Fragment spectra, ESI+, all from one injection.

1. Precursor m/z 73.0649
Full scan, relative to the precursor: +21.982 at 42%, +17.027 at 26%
> 70 %	55.0546 [C4H7+]
10–30 %	73.0648 [C4H9O+ precursor]
≤ 10 %	53.0391 / 53.4753 / 60.5524 / 60.9805
Which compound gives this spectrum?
The ion is C4H9O+. Eluted at 13.7 min. Energy setting: 30.
Possible structures for C4H8O [M+H]+ (probability): 2-methylpropanal, CC(C)C=O (0.14); Butanone, CCC(C)=O (0.08); Butanal, CCCC=O (0.03); something else (0.75)

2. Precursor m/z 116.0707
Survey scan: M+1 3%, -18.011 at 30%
> 70 %	70.0653 [C4H8N+ pyrrolinium (proline/pyrrolidine immonium)]
10–30 %	116.0709 [C5H10NO2+ precursor]
≤ 10 %	87.2580 / 96.7545
What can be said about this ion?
Likely Proline, O=C(O)C1CCCN1 (C5H9NO2, [M+H]+). Likely class: Carboxylic acids and derivatives. This scan alone may not settle the call. Eluted at 13.7 min. Energy setting: 30.
Possible structures for C5H9NO2 [M+H]+ (probability): Proline, O=C(O)C1CCCN1 (0.89); something else (0.11)

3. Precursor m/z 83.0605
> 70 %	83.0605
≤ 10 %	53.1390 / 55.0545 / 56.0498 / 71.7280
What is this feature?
Ion C4H7N2+, likely [M+H]+ of C4H6N2; structure open. Eluted at 13.7 min. Energy setting: 30.

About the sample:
Species: Arabidopsis thaliana
Acquired on: Thermo Q Exactive HF hybrid Orbitrap
Method: HILIC amide, positive mode
Material: plant tissue
Dataset: Arabidopsis Nit1 knockout metabolomics
